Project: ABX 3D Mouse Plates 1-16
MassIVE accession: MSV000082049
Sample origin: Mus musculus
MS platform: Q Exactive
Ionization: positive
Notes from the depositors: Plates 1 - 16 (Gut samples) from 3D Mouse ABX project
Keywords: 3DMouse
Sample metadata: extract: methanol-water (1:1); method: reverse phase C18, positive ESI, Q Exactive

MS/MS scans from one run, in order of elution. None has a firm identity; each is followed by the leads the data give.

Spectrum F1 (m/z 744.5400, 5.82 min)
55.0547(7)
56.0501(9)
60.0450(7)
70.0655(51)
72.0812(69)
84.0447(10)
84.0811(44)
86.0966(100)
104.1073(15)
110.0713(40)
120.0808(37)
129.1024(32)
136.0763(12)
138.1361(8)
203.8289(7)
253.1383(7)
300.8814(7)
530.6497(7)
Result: Fragments with one fitting formula: 136.0763 C8H10NO+, 129.1024 C6H13N2O+, 120.0808 C8H10N+, 110.0713 C5H8N3+, 104.1073 C5H14NO+, 86.0966 C5H12N+, 84.0811 C5H10N+, 84.0447 C4H6NO+, 72.0812 C4H10N+, 70.0655 C4H8N+, 60.0450 C2H6NO+, 56.0501 C3H6N+, 55.0547 C4H7+. Often a marker: 120.0808 (phenylalanine immonium), 110.0713 (histidine immonium), 86.0966 (leucine or isoleucine immonium); isomers are possible.

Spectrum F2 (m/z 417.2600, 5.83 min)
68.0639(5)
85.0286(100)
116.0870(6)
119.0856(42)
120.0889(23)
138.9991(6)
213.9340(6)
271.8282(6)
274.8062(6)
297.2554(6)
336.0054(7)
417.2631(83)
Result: C23H38NaO5+; most likely C23H38O5 as [M+Na]+. No structure assigned. A better scan would help confirm this. Confidence 0.70.
Ranked candidates for C23H38O5 [M+Na]+: Gemeprost, CCCCC(C)(C)C(O)C=CC1C(O)CC(=O)C1CCCCC=CC(=O)OC 0.15 | other 0.85
Peaks: m/z 85.0286 C4H5O2+ | m/z 119.0856 C9H11+ | m/z 417.2631 C23H38NaO5+ (precursor)

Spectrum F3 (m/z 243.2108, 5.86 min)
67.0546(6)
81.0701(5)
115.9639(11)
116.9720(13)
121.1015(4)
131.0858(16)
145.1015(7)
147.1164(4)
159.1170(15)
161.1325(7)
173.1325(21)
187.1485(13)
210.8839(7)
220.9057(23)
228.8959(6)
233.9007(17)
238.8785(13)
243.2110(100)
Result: Composition C18H27+; not identified further. A better scan would help confirm this. Confidence 0.98.
Peaks: m/z 67.0546 C5H7+ (loss of C13H20) | m/z 81.0701 C6H9+ (loss of C12H18) | m/z 121.1015 C9H13+ (loss of C9H14) | m/z 131.0858 C10H11+ (loss of C8H16) | m/z 145.1015 C11H13+ (loss of C7H14) | m/z 147.1164 C11H15+ (loss of C7H12) | m/z 159.1170 C12H15+ (loss of C6H12) | m/z 161.1325 C12H17+ (loss of C6H10) | m/z 173.1325 C13H17+ (loss of C5H10) | m/z 187.1485 C14H19+ (loss of C4H8) | m/z 243.2110 C18H27+ (precursor)

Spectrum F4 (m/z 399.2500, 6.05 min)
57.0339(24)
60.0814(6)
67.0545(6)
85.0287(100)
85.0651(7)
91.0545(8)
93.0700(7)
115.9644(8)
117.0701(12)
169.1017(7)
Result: Formula candidates: C18H40O7P+, score 0.50; C20H35N2O6+, score 0.23. Fragments with one fitting formula: 169.1017 C13H13+, 117.0701 C9H9+, 93.0700 C7H9+, 91.0545 C7H7+, 85.0651 C5H9O+, 85.0287 C4H5O2+, 67.0545 C5H7+, 60.0814 C3H10N+, 57.0339 C3H5O+. Often a marker: 85.0287 (the acylcarnitine marker); isomers are possible.

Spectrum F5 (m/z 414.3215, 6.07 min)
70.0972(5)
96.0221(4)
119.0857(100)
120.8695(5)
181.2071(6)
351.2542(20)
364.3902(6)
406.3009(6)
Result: Best ion formula, uncertain: C23H44NO5+. Confidence 0.90.
Peaks: m/z 119.0857 C9H11+ | m/z 351.2542 C21H35O4+ (loss of C2H9NO)

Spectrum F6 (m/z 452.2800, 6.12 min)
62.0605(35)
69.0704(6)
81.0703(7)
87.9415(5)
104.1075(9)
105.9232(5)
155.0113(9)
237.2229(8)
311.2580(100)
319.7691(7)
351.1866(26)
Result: Tentatively the lipid LPE 16:1 (C21H42NO7P, [M+H]+). Confidence 0.63.
Peaks: m/z 62.0605 C2H8NO+ | m/z 69.0704 C5H9+ | m/z 81.0703 C6H9+ | m/z 104.1075 C5H14NO+ | m/z 155.0113 C3H8O5P+ | m/z 311.2580 C19H35O3+ (loss of C2H8NO4P)

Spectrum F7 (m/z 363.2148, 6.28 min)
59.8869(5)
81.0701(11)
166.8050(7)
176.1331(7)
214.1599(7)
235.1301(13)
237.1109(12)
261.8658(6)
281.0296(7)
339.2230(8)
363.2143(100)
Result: Best ion formula, uncertain: C19H32NaO5+. A better scan would help confirm this.

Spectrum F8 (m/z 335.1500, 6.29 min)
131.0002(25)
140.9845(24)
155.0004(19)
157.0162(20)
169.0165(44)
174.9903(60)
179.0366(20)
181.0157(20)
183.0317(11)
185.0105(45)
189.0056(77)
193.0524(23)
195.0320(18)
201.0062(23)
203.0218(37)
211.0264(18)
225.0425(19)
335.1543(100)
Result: Probably not a sample metabolite as such: nickel adduct ion, NiC16H27N3O+. Confidence 0.84.
